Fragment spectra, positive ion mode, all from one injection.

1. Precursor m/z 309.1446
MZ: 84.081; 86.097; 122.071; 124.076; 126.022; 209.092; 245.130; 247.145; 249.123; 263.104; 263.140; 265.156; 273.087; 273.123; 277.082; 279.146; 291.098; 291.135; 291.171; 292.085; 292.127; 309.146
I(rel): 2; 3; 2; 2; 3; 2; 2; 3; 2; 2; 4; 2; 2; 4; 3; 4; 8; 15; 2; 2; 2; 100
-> Ion C15H21N2O5+, likely [M+H]+ of C15H20N2O5; structure open. A better scan would help confirm this. Eluted at 137 s.
Peak assignments: 84.081 C5H10N+; 86.097 C5H12N+; 124.076 C7H10NO+ (loss of C8H11NO4); 209.092 C10H13N2O3+ (loss of C5H8O2); 247.145 C14H19N2O2+ (loss of CH2O3); 249.123 C13H17N2O3+ (loss of C2H4O2); 273.123 C15H17N2O3+ (loss of 2 H2O); 291.135 C15H19N2O4+ (loss of H2O); 309.146 C15H21N2O5+ precursor

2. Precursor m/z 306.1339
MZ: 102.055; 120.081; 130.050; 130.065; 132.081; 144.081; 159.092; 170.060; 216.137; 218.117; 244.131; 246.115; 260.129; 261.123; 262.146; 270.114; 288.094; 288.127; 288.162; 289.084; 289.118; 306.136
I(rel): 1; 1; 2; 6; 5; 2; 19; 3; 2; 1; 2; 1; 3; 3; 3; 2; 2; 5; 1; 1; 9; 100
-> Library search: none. No confident formula. Precursor loses C6H10O5 to 144.081. Fragments with one fitting formula: 159.092 C10H11N2+, 144.081 C10H10N+, 132.081 C9H10N+, 130.065 C9H8N+, 130.050 C5H8NO3+, 120.081 C8H10N+, 102.055 C4H8NO2+. Eluted at 139 s.

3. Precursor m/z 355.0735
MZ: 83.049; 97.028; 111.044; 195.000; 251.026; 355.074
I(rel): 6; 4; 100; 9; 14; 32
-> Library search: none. Tentative formulas, best first: C19H16O5P+ 0.73; C20H16ClO4+ 0.11. Under C19H16O5P+: main product ions: 111.044 C6H7O2+, 97.028 C5H5O2+, 83.049 C5H7O+. Eluted at 141 s.

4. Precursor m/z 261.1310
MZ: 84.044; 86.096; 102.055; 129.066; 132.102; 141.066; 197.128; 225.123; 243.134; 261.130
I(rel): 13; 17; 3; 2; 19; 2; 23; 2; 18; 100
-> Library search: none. No confident formula. Fragments with one fitting formula: 141.066 C6H9N2O2+, 132.102 C6H14NO2+, 129.066 C5H9N2O2+, 102.055 C4H8NO2+, 86.096 C5H12N+, 84.044 C4H6NO+. Eluted at 142 s.

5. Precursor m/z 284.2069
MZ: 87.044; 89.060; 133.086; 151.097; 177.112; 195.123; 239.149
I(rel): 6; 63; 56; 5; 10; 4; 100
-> [M+NH4]+ of C12H26O6; best candidate, uncertain: 3,6,9,12,15-Pentaoxaheptadecan-1-ol, CCOCCOCCOCCOCCOCCO. Eluted at 142 s.
Ranked candidates for C12H26O6 [M+NH4]+: 3,6,9,12,15-Pentaoxaheptadecan-1-ol, CCOCCOCCOCCOCCOCCO: 55%; other: 45%
Peak assignments: 87.044 C4H7O2+ (loss of C8H23NO4); 89.060 C4H9O2+ (loss of C8H21NO4); 151.097 C6H15O4+ (loss of C6H15NO2); 195.123 C8H19O5+ (loss of C4H11NO); 239.149 C10H23O6+ (loss of C2H7N)

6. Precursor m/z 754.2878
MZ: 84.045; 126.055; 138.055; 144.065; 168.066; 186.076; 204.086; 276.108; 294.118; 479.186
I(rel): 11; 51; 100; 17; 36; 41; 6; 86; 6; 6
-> [M+H-H2O]+ of C30H49N3O20; a weak lead is CC(=O)NC1C(OC2C(CO)OC(O)C(NC(C)=O)C2OC(C)C(=O)O)OC(CO)C(OC2OC(CO)C(O)C(OC(C)C(=O)O)C2NC(C)=O)C1O or something close to it. Eluted at 143 s.
Ranked candidates for C30H49N3O20 [M+H-H2O]+: CC(=O)NC1C(OC2C(CO)OC(O)C(NC(C)=O)C2OC(C)C(=O)O)OC(CO)C(OC2OC(CO)C(O)C(OC(C)C(=O)O)C2NC(C)=O)C1O: 23%; other: 77%
Peak assignments: 84.045 C4H6NO+; 126.055 C6H8NO2+; 138.055 C7H8NO2+; 144.065 C6H10NO3+; 168.066 C8H10NO3+; 186.076 C8H12NO4+; 204.086 C8H14NO5+; 276.108 C11H18NO7+; 294.118 C11H20NO8+; 479.186 C19H31N2O12+

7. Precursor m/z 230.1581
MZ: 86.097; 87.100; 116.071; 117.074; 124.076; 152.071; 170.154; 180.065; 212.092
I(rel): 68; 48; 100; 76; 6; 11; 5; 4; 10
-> [M+H]+ of C11H20N2O3; a weak lead is H-Ile-Pro-OH, CCC(C)C(N)C(=O)N1CCCC1C(=O)O or something close to it. The selected precursor is its M+1 isotope peak. Eluted at 147 s.

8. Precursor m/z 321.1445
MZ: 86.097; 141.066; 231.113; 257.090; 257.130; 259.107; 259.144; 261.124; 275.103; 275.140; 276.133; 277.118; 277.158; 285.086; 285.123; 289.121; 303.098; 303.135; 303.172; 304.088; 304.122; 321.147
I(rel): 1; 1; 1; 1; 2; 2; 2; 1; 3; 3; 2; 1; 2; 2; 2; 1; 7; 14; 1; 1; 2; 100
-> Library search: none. No confident formula. Precursor loses 2 H2O to 285.123, CH2O2 to 275.140, C2H6O to 275.103, C2H4O2 to 261.124. Fragments with one fitting formula: 141.066 C6H9N2O2+, 86.097 C5H12N+. Eluted at 147 s.

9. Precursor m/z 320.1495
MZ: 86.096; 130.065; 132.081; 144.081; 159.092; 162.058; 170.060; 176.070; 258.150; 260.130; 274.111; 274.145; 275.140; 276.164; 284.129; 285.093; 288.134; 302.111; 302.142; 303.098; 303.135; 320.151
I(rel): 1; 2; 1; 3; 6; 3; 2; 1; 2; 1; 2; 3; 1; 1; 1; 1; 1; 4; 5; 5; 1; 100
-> Tentative composition C17H22NO5+. A better scan would help confirm this. Eluted at 151 s.

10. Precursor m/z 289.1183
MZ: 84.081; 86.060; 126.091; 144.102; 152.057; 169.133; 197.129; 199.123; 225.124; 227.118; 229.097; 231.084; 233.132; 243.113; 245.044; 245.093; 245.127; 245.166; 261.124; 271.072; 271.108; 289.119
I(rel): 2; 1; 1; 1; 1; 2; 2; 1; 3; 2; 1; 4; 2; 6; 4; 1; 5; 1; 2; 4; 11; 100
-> Ion C15H17N2O4+, likely [M+H]+ of C15H16N2O4; structure open. Eluted at 155 s.

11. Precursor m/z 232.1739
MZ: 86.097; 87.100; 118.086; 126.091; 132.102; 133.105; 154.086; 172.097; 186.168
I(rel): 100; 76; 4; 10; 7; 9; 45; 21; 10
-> [M+H]+ of C11H22N2O3; a weak lead is H-Ile-Val-OH, CCC(C)C(N)C(=O)NC(C(=O)O)C(C)C or something close to it. The selected precursor is its M+1 isotope peak. Eluted at 158 s.

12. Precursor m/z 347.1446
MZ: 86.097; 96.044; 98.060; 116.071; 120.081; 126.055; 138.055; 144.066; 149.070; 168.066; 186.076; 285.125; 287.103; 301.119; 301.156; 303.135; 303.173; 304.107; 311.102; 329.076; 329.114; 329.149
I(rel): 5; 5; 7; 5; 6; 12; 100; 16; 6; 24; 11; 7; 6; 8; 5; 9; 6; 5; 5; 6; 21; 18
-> Likely (NAM)-A, CC(=O)NC1C(O)OC(CO)C(O)C1OC(C)C(=O)NC(C)C(=O)O or a close isomer (C14H24N2O9, [M+H-H2O]+). A better scan would help confirm this. Eluted at 158 s.
Ranked candidates for C14H24N2O9 [M+H-H2O]+: (NAM)-A, CC(=O)NC1C(O)OC(CO)C(O)C1OC(C)C(=O)NC(C)C(=O)O: 41%; other: 59%
Peak assignments: 86.097 C5H12N+; 96.044 C5H6NO+; 98.060 C5H8NO+; 116.071 C5H10NO2+; 120.081 C8H10N+; 126.055 C6H8NO2+; 138.055 C7H8NO2+; 144.066 C6H10NO3+; 149.070 C8H9N2O+ (loss of C6H14O7); 168.066 C8H10NO3+ (loss of C6H13NO5); 186.076 C8H12NO4+ (loss of C6H11NO4)

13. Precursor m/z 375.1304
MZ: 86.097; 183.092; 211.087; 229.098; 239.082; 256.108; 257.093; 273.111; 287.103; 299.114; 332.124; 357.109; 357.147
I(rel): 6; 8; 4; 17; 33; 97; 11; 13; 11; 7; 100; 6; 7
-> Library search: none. Tentative formulas, best first: C17H19N4O6+ 0.72. If right, neutral C17H18N4O6, [M+H]+. Under C17H19N4O6+: peaks explained: 332.124 C16H18N3O5+, 299.114 C15H15N4O3+, 287.103 C15H15N2O4+, 257.093 C14H13N2O3+, 256.108 C14H14N3O2+, 239.082 C14H11N2O2+, 229.098 C13H13N2O2+, 211.087 C13H11N2O+, 183.092 C12H11N2+, 86.097 C5H12N+. Precursor loses HNCO to 332.124. Eluted at 159 s.

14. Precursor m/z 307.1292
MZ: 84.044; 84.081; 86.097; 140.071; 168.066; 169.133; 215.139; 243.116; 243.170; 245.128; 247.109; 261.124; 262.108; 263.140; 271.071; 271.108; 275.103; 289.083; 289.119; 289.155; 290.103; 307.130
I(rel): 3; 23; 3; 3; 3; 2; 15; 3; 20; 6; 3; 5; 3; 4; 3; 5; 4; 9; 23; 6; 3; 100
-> Tentative composition C15H19N2O5+. Eluted at 159 s.
Peak assignments: 84.044 C4H6NO+; 84.081 C5H10N+; 86.097 C5H12N+; 140.071 C7H10NO2+ (loss of C8H9NO3); 168.066 C8H10NO3+ (loss of C7H9NO2); 245.128 C14H17N2O2+ (loss of CH2O3); 261.124 C14H17N2O3+ (loss of CH2O2); 263.140 C14H19N2O3+ (loss of CO2); 271.108 C15H15N2O3+ (loss of 2 H2O); 275.103 C14H15N2O4+ (loss of CH4O); 289.119 C15H17N2O4+ (loss of H2O); 307.130 C15H19N2O5+ precursor

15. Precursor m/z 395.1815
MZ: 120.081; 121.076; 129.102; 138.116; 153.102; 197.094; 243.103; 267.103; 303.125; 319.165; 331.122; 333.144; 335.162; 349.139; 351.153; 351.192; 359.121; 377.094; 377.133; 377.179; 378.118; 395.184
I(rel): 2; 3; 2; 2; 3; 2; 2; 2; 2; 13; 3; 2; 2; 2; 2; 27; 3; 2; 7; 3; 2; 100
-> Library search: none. Tentative formulas, best first: C19H27N2O7+ 0.21. Precursor loses CO2 to 351.192. Fragments with one fitting formula: 153.102 C8H13N2O+, 129.102 C6H13N2O+, 121.076 C7H9N2+, 120.081 C8H10N+. Eluted at 160 s.

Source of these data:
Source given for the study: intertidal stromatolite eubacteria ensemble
Mass spectrometer: Q Exactive
Sample: method: C18 reverse phase, positive ESI, Q Exactive; site: S8; setting: stromatolite barrage pool; material: pool water (dissolved organic matter); extract: methanol (100%)
Dataset: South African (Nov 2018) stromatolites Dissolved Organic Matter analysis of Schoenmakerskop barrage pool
